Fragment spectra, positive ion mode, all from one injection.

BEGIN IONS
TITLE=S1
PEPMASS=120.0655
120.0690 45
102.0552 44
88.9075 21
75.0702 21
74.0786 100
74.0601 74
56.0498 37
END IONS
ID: Mass differences fit H2O to 102.0552, CH2O2 to 74.0601, CH2O2 + H2O to 56.0498. Fragments with one fitting formula: 102.0552 C4H8NO2+, 74.0601 C3H8NO+, 56.0498 C3H6N+. The spectrum may be mixed. Retention time: 82 s. Collision energy 40.

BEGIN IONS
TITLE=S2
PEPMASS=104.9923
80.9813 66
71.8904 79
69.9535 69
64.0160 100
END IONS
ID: Reads as inorganic or metal-containing ion. (p = 0.65) The spectrum may be mixed. Retention time: 88 s. Collision energy 40.

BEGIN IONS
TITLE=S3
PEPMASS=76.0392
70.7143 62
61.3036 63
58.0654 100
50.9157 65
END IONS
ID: Tentative composition C2H6NO2+. This scan alone may not settle the call. Some main peaks are unassigned, so the spectrum may be mixed. Retention time: 218 s. Collision energy 40.

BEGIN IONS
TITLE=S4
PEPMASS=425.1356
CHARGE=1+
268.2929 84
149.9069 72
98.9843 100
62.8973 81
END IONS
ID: Composition C22H26KO6+; not identified further. Another ion of the same compound would help confirm this. Some main peaks are unassigned, so the spectrum may be mixed. Retention time: 228 s. Collision energy 40.

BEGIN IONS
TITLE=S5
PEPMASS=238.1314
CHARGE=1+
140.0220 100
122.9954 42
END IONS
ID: Tentative composition C13H17N3Na+. (p = 0.52). Retention time: 246 s. Collision energy 40.
Structure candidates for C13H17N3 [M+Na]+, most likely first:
  Tramazoline, c1cc2c(c(NC3=NCCN3)c1)CCCC2: 0.10
  none of these: 0.90

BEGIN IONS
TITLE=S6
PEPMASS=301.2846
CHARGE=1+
240.2323 100 C15H30NO+
183.1745 4 C12H23O+
END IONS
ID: Likely lauramidopropyl dimethylamine oxide, CCCCCCCCCCCC(=O)NCCC[N+](C)(C)[O-] or a close isomer (C17H36N2O2, [M+H]+). Class: Fatty Acyls. (p = 0.77). Retention time: 361 s. Collision energy 40.
Structure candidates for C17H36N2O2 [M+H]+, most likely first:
  lauramidopropyl dimethylamine oxide, CCCCCCCCCCCC(=O)NCCC[N+](C)(C)[O-]: 0.77
  none of these: 0.23

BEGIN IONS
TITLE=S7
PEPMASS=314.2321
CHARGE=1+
280.2644 25
210.8664 18
155.9774 17
98.9842 25
95.0856 27 C7H11+
85.0284 100 C4H5O2+
76.0390 19 C2H6NO2+
59.0607 44
54.0398 13
END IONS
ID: Tentative composition C17H32NO4+. (p = 0.71). Retention time: 375 s. Collision energy 40.

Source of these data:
Organism: Mus musculus
MS platform: Thermo Q Exactive Orbitrap
Material: tumor interstitial fluid (pancreatic ductal adenocarcinoma)
Genotype: myeloid Arg1 knockout (LysM-Cre; Arg1fl/fl)
This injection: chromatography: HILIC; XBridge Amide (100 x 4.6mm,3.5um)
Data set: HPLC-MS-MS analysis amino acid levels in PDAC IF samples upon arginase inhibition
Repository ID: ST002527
